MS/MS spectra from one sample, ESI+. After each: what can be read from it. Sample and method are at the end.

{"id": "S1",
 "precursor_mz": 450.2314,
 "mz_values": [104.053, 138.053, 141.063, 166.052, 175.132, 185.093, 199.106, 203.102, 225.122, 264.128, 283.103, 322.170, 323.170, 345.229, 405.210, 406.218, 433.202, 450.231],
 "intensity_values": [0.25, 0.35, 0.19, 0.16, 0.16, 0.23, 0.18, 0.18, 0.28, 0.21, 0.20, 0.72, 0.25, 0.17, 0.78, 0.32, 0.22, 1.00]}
C19H33N5NaO6+; most likely C19H33N5O6 as [M+Na]+. No structure assigned. Likely class: Polypeptides. A better scan would help confirm this. Retention time: 1.2 min.
Possible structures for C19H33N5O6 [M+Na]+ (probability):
12% CC(C)CC(NC(=O)C(C)N)C(=O)N1CCCC1C(=O)NC(CCC(N)=O)C(=O)O (in silico)
4% CCC(C)C(NC(=O)C(C)N)C(=O)N1CCCC1C(=O)NC(CCC(N)=O)C(=O)O (in silico)
84% something else
Fragment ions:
264.128 C6H19N5NaO5+
405.210 C18H30N4NaO5+ (loss of CH3NO)
433.202 C19H30N4NaO6+ (loss of NH3)
450.231 C19H33N5NaO6+ precursor

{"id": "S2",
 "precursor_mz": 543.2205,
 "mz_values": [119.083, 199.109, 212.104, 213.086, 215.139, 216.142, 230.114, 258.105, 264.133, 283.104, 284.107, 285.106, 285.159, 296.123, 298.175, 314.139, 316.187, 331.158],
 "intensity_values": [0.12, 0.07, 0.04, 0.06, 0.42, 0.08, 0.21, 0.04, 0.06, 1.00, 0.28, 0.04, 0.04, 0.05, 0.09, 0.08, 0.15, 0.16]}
Likely cyclo(tyrosyl-prolyl), O=C1NC(Cc2ccc(O)cc2)C(=O)N2CCCC12 or a close isomer (C14H16N2O3, [2M+Na]+). Likely class: Carboxylic acids and derivatives. This ion alone may not settle the call. Retention time: 1.2 min.

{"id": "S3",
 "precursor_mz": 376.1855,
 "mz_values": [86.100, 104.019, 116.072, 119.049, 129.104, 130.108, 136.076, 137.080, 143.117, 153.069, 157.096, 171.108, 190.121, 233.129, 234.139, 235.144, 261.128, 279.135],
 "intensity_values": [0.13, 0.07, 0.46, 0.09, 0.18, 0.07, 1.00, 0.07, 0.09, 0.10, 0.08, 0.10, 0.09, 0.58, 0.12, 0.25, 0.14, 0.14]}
[M+H]+ of C19H25N3O5; a weak lead is Pro-Tyr-Pro, O=C(NC(Cc1ccc(O)cc1)C(=O)N1CCCC1C(=O)O)C1CCCN1 or something close to it. Retention time: 1.3 min.
Possible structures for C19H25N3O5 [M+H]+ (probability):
43% Pro-Tyr-Pro, O=C(NC(Cc1ccc(O)cc1)C(=O)N1CCCC1C(=O)O)C1CCCN1
3% Tyr-Pro-Pro, NC(Cc1ccc(O)cc1)C(=O)N1CCCC1C(=O)N1CCCC1C(=O)O
54% something else
Fragment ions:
116.072 C5H10NO2+
119.049 C8H7O+
129.104 C6H13N2O+
136.076 C8H10NO+
143.117 C7H15N2O+
153.069 C12H9+
233.129 C13H17N2O2+
235.144 C13H19N2O2+
279.135 C14H19N2O4+ (loss of C5H7NO)

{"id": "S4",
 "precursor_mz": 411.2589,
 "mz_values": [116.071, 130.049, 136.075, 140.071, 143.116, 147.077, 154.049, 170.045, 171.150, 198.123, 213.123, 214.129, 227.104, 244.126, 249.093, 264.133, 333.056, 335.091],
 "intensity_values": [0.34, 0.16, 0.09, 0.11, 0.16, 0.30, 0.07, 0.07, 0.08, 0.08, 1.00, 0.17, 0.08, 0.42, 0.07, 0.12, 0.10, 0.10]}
[M+H]+ of C20H34N4O5; a weak lead is CC(C)C(N)C(=O)NC(C(=O)N1CCCC1C(=O)N1CCCC1C(=O)O)C(C)C or something close to it. Likely class: Polypeptides. A better scan would help confirm this. Retention time: 1.2 min.
Possible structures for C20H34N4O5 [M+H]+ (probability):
65% CC(C)C(N)C(=O)NC(C(=O)N1CCCC1C(=O)N1CCCC1C(=O)O)C(C)C
35% something else
Fragment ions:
116.071 C5H10NO2+
140.071 C7H10NO2+
147.077 C5H11N2O3+
170.045 C7H8NO4+
171.150 C9H19N2O+
198.123 C9H16N3O2+
227.104 C10H15N2O4+
264.133 C13H18N3O3+

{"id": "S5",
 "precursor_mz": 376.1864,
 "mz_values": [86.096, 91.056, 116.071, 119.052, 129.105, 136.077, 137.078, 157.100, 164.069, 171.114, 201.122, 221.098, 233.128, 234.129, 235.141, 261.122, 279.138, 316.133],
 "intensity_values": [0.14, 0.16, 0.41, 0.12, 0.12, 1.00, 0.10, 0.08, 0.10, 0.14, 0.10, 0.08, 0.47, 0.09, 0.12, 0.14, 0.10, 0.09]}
Ion formula probably C19H26N3O5+. Retention time: 1.3 min.
Possible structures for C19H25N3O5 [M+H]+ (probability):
38% Tyr-Pro-Pro, NC(Cc1ccc(O)cc1)C(=O)N1CCCC1C(=O)N1CCCC1C(=O)O
4% Pro-Tyr-Pro, O=C(NC(Cc1ccc(O)cc1)C(=O)N1CCCC1C(=O)O)C1CCCN1
58% something else
Fragment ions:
86.096 C5H12N+
91.056 C7H7+
116.071 C5H10NO2+
136.077 C8H10NO+
171.114 C8H15N2O2+
201.122 C9H17N2O3+
221.098 C16H13O+
233.128 C13H17N2O2+
261.122 C14H17N2O3+
316.133 C16H18N3O4+ (loss of C3H8O)

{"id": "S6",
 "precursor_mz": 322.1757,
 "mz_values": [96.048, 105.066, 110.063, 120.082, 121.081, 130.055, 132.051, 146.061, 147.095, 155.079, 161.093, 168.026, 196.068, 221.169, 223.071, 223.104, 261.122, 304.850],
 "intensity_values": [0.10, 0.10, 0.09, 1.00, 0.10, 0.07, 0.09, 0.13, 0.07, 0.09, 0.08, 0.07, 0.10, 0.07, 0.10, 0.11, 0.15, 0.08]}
C16H24N3O4+; most likely C16H23N3O4 as [M+H]+. No structure assigned. A better scan would help confirm this. Retention time: 1.3 min.
Fragment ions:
105.066 C3H9N2O2+
120.082 C8H10N+
146.061 C9H8NO+
161.093 C6H13N2O3+
223.071 C10H11N2O4+ (loss of C6H13N)
261.122 C14H17N2O3+ (loss of C2H7NO)

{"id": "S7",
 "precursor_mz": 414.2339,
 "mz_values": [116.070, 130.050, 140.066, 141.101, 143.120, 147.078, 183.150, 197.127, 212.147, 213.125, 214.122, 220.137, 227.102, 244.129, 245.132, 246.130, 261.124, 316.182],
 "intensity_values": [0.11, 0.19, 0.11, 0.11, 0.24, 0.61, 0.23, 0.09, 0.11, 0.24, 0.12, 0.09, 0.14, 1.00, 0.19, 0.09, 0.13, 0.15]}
C18H32N5O6+; most likely C18H31N5O6 as [M+H]+. No structure assigned. Likely class: Polypeptides. A better scan would help confirm this. Retention time: 1.3 min.
Possible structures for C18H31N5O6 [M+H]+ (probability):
10% CCC(C)C(NC(=O)CN)C(=O)N1CCCC1C(=O)NC(CCC(N)=O)C(=O)O (in silico)
9% CC(C)CC(NC(=O)CN)C(=O)N1CCCC1C(=O)NC(CCC(N)=O)C(=O)O (in silico)
81% something else
Fragment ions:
116.070 C5H10NO2+
130.050 C5H8NO3+
143.120 C7H15N2O+
147.078 C5H11N2O3+
183.150 C10H19N2O+
212.147 C15H18N+
213.125 C10H17N2O3+
214.122 C14H16NO+
220.137 C13H18NO2+
227.102 C10H15N2O4+

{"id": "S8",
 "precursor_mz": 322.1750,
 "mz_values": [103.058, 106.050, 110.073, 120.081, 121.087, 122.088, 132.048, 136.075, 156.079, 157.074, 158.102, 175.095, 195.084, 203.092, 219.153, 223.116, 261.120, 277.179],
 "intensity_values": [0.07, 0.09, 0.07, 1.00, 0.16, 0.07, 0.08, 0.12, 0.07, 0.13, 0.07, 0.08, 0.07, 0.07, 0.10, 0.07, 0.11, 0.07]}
C16H24N3O4+; most likely C16H23N3O4 as [M+H]+. No structure assigned. A better scan would help confirm this. Retention time: 1.2 min.
Fragment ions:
106.050 C3H8NO3+
120.081 C8H10N+
136.075 C8H10NO+

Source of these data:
Instrument: maxis
Preparation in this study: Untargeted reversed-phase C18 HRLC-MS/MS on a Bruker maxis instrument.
Run details: run type: medium control; medium: CA-MHB
Study: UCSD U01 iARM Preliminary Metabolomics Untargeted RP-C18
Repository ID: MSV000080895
